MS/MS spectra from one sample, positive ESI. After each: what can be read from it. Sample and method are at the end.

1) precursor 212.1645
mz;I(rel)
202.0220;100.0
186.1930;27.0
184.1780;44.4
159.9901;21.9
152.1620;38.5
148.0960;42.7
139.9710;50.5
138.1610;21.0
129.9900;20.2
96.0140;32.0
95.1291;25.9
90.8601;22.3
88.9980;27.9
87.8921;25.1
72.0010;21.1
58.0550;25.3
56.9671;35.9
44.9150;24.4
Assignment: Ion formula probably C12H22NO2+. Observed at 59.7 min.

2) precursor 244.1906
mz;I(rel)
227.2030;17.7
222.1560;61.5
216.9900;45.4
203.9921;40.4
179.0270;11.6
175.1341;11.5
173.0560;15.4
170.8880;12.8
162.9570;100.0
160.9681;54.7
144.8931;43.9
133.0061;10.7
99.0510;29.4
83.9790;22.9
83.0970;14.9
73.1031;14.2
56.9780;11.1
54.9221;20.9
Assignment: Ion formula probably C13H26NO3+. Some main peaks are unassigned, so the spectrum may be mixed. Observed at 59.7 min.

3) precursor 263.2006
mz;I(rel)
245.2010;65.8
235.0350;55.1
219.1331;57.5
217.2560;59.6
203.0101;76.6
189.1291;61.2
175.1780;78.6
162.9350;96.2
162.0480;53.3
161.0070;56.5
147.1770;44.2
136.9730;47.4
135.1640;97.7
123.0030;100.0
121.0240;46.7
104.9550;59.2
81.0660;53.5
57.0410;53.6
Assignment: Ion formula probably C17H27O2+. Some main peaks are unassigned, so the spectrum may be mixed. Observed at 59.8 min.

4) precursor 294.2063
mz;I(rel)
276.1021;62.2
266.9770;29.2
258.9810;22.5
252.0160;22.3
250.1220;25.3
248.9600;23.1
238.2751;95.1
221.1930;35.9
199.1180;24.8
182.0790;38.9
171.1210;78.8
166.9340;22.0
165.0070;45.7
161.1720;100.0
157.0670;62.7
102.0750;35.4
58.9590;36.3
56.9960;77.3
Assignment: Ion formula probably C17H28NO3+. Some main peaks are unassigned, so the spectrum may be mixed. Observed at 59.7 min.

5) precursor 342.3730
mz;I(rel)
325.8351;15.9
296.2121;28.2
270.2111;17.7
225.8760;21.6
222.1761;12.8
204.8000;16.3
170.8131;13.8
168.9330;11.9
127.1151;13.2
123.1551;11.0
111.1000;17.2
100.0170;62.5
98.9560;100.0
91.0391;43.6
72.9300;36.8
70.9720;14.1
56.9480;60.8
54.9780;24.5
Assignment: No confident match or formula. Observed at 59.8 min.

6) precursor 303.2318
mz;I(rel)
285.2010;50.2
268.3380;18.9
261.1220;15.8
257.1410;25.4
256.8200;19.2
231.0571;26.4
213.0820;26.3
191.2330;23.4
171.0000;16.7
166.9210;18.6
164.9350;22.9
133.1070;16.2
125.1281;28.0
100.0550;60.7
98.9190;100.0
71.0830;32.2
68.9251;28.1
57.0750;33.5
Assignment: Ion formula probably C20H31O2+. Some main peaks are unassigned, so the spectrum may be mixed. Observed at 59.6 min.

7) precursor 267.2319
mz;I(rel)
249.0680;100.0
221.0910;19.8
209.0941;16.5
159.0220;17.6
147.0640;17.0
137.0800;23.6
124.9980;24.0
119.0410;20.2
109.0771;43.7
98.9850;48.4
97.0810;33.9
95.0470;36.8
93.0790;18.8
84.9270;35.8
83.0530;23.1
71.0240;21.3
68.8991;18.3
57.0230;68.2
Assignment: Ion formula probably C17H31O2+. Some main peaks are unassigned, so the spectrum may be mixed. Observed at 59.6 min.

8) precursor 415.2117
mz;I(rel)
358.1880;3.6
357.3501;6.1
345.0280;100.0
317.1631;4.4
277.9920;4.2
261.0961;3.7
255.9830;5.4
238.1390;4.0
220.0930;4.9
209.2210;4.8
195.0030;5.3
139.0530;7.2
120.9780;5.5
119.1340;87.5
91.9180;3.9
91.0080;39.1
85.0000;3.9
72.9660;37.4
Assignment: Ion formula probably C24H31O6+. A better scan would help confirm this. Some main peaks are unassigned, so the spectrum may be mixed. Observed at 59.8 min.

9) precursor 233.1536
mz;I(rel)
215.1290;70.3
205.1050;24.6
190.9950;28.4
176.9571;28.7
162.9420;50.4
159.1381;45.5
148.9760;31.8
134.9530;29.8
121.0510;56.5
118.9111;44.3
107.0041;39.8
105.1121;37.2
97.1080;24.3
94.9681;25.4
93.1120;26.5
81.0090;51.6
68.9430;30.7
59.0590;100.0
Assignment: Ion formula probably C15H21O2+. Some main peaks are unassigned, so the spectrum may be mixed. Observed at 59.8 min.

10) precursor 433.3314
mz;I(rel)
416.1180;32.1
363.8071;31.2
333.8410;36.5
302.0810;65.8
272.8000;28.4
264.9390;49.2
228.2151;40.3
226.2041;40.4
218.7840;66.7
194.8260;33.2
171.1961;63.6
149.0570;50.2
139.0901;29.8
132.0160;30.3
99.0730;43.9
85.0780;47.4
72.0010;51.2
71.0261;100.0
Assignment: Ion formula probably C27H45O4+. Some main peaks are unassigned, so the spectrum may be mixed. Observed at 59.8 min.

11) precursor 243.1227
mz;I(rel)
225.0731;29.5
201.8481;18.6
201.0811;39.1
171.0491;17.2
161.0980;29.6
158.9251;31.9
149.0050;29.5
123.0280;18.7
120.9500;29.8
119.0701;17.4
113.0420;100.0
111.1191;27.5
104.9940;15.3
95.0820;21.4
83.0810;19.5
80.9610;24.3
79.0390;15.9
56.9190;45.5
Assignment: Ion formula probably C12H19O5+. Another ion of the same compound would help confirm this. Some main peaks are unassigned, so the spectrum may be mixed. Observed at 59.7 min.

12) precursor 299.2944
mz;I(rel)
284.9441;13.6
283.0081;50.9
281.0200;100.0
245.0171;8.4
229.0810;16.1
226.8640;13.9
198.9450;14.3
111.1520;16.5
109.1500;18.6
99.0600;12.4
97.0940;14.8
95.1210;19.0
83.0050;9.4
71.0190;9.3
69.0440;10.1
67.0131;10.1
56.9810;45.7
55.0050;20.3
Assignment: Ion formula probably C19H39O2+. Observed at 59.8 min.

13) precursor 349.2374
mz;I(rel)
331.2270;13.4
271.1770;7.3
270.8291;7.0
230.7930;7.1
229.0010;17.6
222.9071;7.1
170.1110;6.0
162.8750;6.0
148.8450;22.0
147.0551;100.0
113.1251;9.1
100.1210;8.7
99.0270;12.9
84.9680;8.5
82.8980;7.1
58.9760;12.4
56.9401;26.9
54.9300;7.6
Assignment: Ion formula probably C21H33O4+. Some main peaks are unassigned, so the spectrum may be mixed. Observed at 59.7 min.

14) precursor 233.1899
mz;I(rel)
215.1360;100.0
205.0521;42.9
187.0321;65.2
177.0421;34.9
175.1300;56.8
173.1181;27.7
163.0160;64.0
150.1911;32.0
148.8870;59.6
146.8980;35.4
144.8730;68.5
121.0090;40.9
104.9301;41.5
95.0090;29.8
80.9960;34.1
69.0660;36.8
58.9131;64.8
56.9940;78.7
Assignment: Ion formula probably C16H25O+. Some main peaks are unassigned, so the spectrum may be mixed. Observed at 59.6 min.

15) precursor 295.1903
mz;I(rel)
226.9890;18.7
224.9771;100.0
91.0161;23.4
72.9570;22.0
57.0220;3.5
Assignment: Likely siloxane background ion. A better scan would help confirm this. Observed at 59.8 min.

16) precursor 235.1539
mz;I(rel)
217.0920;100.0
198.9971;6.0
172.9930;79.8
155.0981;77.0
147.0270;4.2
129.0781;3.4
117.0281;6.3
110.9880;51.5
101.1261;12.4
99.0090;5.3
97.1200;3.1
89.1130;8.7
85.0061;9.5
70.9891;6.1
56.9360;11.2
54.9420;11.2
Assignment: Composition C11H23O5+; not identified further. A better scan would help confirm this. Some main peaks are unassigned, so the spectrum may be mixed. Observed at 59.6 min.

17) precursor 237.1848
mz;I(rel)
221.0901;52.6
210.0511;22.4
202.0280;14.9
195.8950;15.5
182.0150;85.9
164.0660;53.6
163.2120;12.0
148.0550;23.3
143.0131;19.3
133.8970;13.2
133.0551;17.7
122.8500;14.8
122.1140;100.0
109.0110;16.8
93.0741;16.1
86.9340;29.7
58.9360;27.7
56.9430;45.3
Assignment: Ion formula probably C15H25O2+. Some main peaks are unassigned, so the spectrum may be mixed. Observed at 59.7 min.

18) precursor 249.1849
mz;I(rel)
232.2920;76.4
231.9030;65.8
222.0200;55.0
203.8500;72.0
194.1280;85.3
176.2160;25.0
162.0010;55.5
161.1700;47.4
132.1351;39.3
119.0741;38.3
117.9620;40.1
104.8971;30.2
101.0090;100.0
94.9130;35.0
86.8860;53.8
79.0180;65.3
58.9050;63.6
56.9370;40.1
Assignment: Ion formula probably C16H25O2+. Some main peaks are unassigned, so the spectrum may be mixed. Observed at 59.8 min.

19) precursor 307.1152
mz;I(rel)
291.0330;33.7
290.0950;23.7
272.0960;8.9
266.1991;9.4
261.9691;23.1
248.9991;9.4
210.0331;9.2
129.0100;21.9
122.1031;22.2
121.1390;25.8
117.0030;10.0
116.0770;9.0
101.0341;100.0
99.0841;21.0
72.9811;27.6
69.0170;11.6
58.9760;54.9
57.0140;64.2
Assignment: Ion formula probably C14H20NaO6+. Another ion of the same compound would help confirm this. Some main peaks are unassigned, so the spectrum may be mixed. Observed at 59.7 min.

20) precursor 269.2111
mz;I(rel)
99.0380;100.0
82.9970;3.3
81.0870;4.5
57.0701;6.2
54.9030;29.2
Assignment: Ion formula probably C16H29O3+. Another ion of the same compound would help confirm this. Some main peaks are unassigned, so the spectrum may be mixed. Observed at 59.8 min.

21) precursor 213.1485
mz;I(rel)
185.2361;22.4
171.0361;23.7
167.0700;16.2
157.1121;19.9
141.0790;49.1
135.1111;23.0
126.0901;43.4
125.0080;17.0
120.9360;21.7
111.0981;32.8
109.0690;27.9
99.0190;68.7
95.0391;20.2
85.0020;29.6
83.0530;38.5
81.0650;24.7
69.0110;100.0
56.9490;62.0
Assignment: Ion formula probably C12H21O3+. Another ion of the same compound would help confirm this. Some main peaks are unassigned, so the spectrum may be mixed. Observed at 59.7 min.

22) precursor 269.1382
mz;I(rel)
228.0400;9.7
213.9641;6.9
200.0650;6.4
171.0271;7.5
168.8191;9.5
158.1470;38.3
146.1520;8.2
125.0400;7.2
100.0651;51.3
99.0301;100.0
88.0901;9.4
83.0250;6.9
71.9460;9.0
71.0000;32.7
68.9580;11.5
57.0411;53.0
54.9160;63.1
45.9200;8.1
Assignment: Ion formula probably C14H21O5+. Another ion of the same compound would help confirm this. Some main peaks are unassigned, so the spectrum may be mixed. Observed at 59.6 min.

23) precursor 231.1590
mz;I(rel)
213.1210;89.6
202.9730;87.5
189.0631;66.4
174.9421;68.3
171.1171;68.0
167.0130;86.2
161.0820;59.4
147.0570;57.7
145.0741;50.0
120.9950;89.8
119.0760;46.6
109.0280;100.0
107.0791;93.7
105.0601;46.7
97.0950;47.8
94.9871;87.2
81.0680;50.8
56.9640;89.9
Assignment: Ion formula probably C12H23O4+. Some main peaks are unassigned, so the spectrum may be mixed. Observed at 59.8 min.

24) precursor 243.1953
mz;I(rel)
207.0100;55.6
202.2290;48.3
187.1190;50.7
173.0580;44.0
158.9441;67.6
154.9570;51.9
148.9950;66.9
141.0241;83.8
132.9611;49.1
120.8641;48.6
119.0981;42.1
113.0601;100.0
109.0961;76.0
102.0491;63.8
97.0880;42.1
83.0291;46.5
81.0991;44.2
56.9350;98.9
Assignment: Ion formula probably C14H27O3+. Some main peaks are unassigned, so the spectrum may be mixed. Observed at 59.7 min.

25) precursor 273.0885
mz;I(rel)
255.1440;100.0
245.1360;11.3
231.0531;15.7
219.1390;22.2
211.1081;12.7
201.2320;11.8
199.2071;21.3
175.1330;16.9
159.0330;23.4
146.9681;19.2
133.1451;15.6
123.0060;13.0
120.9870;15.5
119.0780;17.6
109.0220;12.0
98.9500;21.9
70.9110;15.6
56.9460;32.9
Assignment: No annotation. Observed at 59.7 min.

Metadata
Organism or sample type: Homo sapiens
Mass spectrometer: Orbitrap Eclipse
Sample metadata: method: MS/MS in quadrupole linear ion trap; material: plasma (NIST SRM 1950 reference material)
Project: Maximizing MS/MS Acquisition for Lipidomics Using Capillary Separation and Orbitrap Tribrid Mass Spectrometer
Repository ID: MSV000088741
